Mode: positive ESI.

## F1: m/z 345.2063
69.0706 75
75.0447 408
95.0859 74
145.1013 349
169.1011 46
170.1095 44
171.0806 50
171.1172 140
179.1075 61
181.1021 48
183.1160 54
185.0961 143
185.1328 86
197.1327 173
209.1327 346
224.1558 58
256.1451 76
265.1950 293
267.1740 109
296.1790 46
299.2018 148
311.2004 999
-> Composition C21H29O4+; not identified further. RT 8.3 min.
Annotated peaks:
  299.2018 C20H27O2+ loss of CH2O2
  265.1950 C20H25+ loss of CH4O4
  209.1327 C16H17+ loss of C5H12O4
  197.1327 C15H17+ loss of C6H12O4
  185.1328 C14H17+ loss of C7H12O4
  185.0961 C13H13O+ loss of C8H16O3
  181.1021 C14H13+ loss of C7H16O4
  179.1075 C11H15O2+ loss of C10H14O2
  171.1172 C13H15+ loss of C8H14O4
  171.0806 C12H11O+ loss of C9H18O3
  169.1011 C13H13+ loss of C8H16O4
  145.1013 C11H13+
  95.0859 C7H11+
  75.0447 C3H7O2+
  69.0706 C5H9+

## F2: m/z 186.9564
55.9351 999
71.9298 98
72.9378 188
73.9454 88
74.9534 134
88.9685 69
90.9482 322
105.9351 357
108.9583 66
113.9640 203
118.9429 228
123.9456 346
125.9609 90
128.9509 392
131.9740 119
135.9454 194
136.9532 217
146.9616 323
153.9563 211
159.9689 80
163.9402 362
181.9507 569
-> Likely inorganic or metal-containing ion. RT 8.3 min.

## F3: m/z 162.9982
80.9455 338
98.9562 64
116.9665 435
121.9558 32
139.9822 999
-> Likely inorganic or metal-containing ion. RT 8.3 min.

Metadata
Instrument: Q Exactive HF
Run type: blank
Dataset: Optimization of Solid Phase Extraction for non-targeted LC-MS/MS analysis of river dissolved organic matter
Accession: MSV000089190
